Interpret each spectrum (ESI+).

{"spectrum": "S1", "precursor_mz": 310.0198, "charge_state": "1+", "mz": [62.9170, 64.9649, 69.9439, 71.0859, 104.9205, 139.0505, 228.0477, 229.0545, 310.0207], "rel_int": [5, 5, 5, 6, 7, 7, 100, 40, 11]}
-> Fragments with one fitting formula: 71.0859 C5H11+. Observed at 3.1 min.

{"spectrum": "S2", "precursor_mz": 430.2443, "charge_state": "1+", "mz": [81.0698, 84.0807, 102.0910, 115.0390, 123.1167, 154.8622, 159.0656, 176.0924, 216.1229, 430.2434], "rel_int": [8, 5, 7, 16, 37, 4, 24, 5, 100, 28], "label": ["C6H9+", "C5H10N+ tetrahydropyridinium (piperidine type)", "C5H12NO+", "C5H7O3+ (*C(=O)CCC(=O)OC)", "C9H15+", "", "C7H11O4+ (*CCOC(=O)CCC(=O)OC)", "C7H14NO4+", "C10H18NO4+", "precursor"]}
-> Likely COC(=O)CCC(=O)OCCN1C(C)(C)CC(OC(=O)CCC(=O)OC)CC1(C)C (C21H35NO8, [M+H]+). Class: Carboxylic acids and derivatives. Confidence 0.77. Observed at 3.1 min.
Candidates for C21H35NO8 [M+H]+, with the chance of each: COC(=O)CCC(=O)OCCN1C(C)(C)CC(OC(=O)CCC(=O)OC)CC1(C)C, p=0.77; none of these, p=0.23

{"spectrum": "S3", "precursor_mz": 194.1174, "charge_state": "1+", "mz": [58.0655, 63.9454, 71.9521, 107.0492, 111.9683, 112.9666, 112.9788, 129.9790, 130.9886, 133.1012, 135.0440, 194.1174], "rel_int": [18, 1, 14, 2, 7, 3, 3, 3, 8, 5, 69, 100], "label": ["C3H8N+", "", "", "", "", "", "", "", "", "C10H13+", "C8H7O2+", "precursor"]}
-> Likely formula C11H16NO2 ([M]+, ion C11H16NO2+). Confidence 0.81. Observed at 3.5 min.
Candidates for C11H16NO2 [M]+, with the chance of each: (4-carboxyphenyl)methyl-trimethylazanium, C[N+](C)(C)Cc1ccc(C(=O)O)cc1, p=0.48; (3-carboxyphenyl)methyl-trimethylazanium, C[N+](C)(C)Cc1cccc(C(=O)O)c1, p=0.03; none of these, p=0.49

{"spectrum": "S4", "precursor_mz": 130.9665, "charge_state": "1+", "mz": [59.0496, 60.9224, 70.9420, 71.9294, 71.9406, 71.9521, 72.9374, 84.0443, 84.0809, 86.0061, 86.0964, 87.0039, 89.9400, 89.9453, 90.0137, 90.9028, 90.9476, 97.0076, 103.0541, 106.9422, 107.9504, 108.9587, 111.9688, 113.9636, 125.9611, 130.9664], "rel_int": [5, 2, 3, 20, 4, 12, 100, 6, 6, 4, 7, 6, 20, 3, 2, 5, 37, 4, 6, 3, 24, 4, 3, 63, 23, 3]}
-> Reads as inorganic or metal-containing ion. Confidence 0.80. Observed at 3.0 min.

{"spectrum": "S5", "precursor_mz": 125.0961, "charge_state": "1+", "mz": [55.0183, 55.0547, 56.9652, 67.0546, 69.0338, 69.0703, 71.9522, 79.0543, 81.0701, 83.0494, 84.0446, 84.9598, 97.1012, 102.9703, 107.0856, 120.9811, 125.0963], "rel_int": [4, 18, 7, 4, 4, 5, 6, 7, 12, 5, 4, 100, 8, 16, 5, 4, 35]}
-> Likely formula C8H12O ([M+H]+, ion C8H13O+). Some main peaks are unassigned, so the spectrum may be mixed. Observed at 3.2 min.

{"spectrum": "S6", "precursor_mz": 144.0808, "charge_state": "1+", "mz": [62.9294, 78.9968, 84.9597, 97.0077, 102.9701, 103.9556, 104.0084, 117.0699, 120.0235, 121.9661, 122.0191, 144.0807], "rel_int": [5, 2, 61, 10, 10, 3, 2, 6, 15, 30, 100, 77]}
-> The ion is C10H10N+. This ion alone may not settle the call. Some main peaks are unassigned, so the spectrum may be mixed. Observed at 3.2 min.

{"spectrum": "S7", "precursor_mz": 164.1434, "charge_state": "1+", "mz": [61.0886, 69.0430, 80.9532, 81.8928, 83.0601, 100.0242, 105.0698, 113.9638, 121.1016, 122.0961, 136.0760, 152.0590, 164.1433], "rel_int": [1, 1, 2, 2, 2, 2, 33, 3, 2, 10, 2, 2, 100], "label": ["", "", "", "", "", "", "C8H9+", "", "C9H13+", "C8H12N+", "", "", "precursor"]}
-> Likely formula C11H17N ([M+H]+, ion C11H18N+). This scan alone may not settle the call. Confidence 0.85. Observed at 3.0 min.

{"spectrum": "S8", "precursor_mz": 309.1443, "charge_state": "1+", "mz": [56.0877, 71.0857, 99.0803, 111.9405, 126.0912, 139.0503, 151.0743, 228.0475, 229.0556, 291.1334, 291.1672, 309.1435], "rel_int": [3, 21, 7, 4, 4, 23, 4, 40, 9, 9, 5, 100], "label": ["", "C5H11+", "C6H11O+", "", "C7H12NO+", "C6H7N2O2+", "C9H11O2+", "", "", "C15H19N2O4+", "", "precursor"]}
-> Likely formula C15H20N2O5 ([M+H]+, ion C15H21N2O5+). This scan alone may not settle the call. Confidence 0.89. Observed at 3.1 min.

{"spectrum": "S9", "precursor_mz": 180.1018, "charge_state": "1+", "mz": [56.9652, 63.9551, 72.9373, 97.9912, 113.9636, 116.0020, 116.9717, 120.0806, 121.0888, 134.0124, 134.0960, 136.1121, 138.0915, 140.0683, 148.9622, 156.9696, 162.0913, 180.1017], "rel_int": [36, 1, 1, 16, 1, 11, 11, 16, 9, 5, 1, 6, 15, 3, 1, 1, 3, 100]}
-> The ion is C10H14NO2+. Observed at 3.4 min.

{"spectrum": "S10", "precursor_mz": 445.2332, "charge_state": "1+", "mz": [72.0810, 137.0596, 179.0703, 249.1600, 250.1434, 251.1471, 267.1699, 268.1732, 445.2323], "rel_int": [60, 50, 18, 5, 100, 11, 63, 6, 17], "label": ["C4H10N+", "C8H9O2+", "C10H11O3+", "C14H21N2O2+", "C14H20NO3+", "", "C14H23N2O3+", "", "precursor"]}
-> [M+H]+ of C24H32N2O6; best candidate, uncertain: JBIR-94, COc1cc(CCC(=O)NCCCCNC(=O)CCc2ccc(O)c(OC)c2)ccc1O. Class: Phenols. Confidence 0.70. Observed at 3.4 min.
Candidates for C24H32N2O6 [M+H]+, with the chance of each: JBIR-94, COc1cc(CCC(=O)NCCCCNC(=O)CCc2ccc(O)c(OC)c2)ccc1O, p=0.70; none of these, p=0.30

{"spectrum": "S11", "precursor_mz": 176.0707, "charge_state": "1+", "mz": [130.0650, 131.0684, 176.0701], "rel_int": [100, 5, 17], "label": ["C9H8N+", "", "precursor"]}
-> [M+H]+ of C10H9NO2; best candidate, uncertain: Indole-3-acetic acid, O=C(O)Cc1c[nH]c2ccccc12. Confidence 0.52. Observed at 3.2 min.
Candidates for C10H9NO2 [M+H]+, with the chance of each: Indole-3-acetic acid, O=C(O)Cc1c[nH]c2ccccc12, p=0.52; none of these, p=0.48

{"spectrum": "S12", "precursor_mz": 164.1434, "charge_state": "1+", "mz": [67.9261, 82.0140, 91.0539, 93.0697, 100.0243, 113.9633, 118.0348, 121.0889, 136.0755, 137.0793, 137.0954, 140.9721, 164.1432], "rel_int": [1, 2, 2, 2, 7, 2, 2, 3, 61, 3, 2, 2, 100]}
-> The ion is C11H18N+. Observed at 3.4 min.

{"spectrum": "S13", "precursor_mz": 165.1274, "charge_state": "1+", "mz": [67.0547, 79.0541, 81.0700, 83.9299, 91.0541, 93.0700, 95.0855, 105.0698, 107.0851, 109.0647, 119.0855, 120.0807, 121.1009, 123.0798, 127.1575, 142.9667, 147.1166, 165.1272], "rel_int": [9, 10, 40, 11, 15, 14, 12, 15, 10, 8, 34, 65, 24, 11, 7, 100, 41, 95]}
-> Precursor loses H2O to 147.1166, C3H6 to 123.0798, C2H6O to 119.0855. Fragments with one fitting formula: 147.1166 C11H15+, 121.1009 C9H13+, 120.0807 C8H10N+, 119.0855 C9H11+, 109.0647 C7H9O+, 107.0851 C8H11+, 105.0698 C8H9+, 95.0855 C7H11+, 93.0700 C7H9+, 91.0541 C7H7+, 81.0700 C6H9+, 79.0541 C6H7+, 67.0547 C5H7+. Observed at 3.4 min.

{"spectrum": "S14", "precursor_mz": 190.0498, "charge_state": "1+", "mz": [149.0235, 162.0548, 163.0582, 185.0927, 190.0498], "rel_int": [4, 100, 6, 2, 70], "label": ["C8H5O3+", "C9H8NO2+", "", "", "precursor"]}
-> Likely formula C10H7NO3 ([M+H]+, ion C10H8NO3+). Confidence 0.88. Observed at 3.1 min.
Candidates for C10H7NO3 [M+H]+, with the chance of each: Kynurenic acid, O=C(O)c1cc(=O)c2ccccc2[nH]1, p=0.35; none of these, p=0.65

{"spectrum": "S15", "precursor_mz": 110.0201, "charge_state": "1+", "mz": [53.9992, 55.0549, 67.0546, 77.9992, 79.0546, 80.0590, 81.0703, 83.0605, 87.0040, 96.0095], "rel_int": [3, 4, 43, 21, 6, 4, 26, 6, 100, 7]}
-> Reads as magnesium adduct ion (MgC2H4N3O+). This scan alone may not settle the call. Confidence 0.90. Observed at 3.2 min.

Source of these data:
Species: Rattus norvegicus
Acquired on: Q Exactive
Method: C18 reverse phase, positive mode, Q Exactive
Setting: site NY
Material: cecum
Extract: 50% MeOH
Study: CMI - SEED - Cecum Metabolomics
Tags: rat, cecum, SEED, CMI
